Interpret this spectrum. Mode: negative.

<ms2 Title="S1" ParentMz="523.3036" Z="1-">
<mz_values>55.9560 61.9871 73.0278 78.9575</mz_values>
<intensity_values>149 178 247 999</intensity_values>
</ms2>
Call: Tentative composition C25H48O9P-. Much of the strong signal is not assigned to this ion. RT = 501 s Collision energy 60.

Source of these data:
Sample origin: Rattus norvegicus
Acquired on: Thermo Q Exactive Orbitrap
Time: 2 weeks
Dose: 0.315 g/kg body weight
Treatment: Rhododendron molle extract
Material: feces
Health: CCl4-induced liver fibrosis
Run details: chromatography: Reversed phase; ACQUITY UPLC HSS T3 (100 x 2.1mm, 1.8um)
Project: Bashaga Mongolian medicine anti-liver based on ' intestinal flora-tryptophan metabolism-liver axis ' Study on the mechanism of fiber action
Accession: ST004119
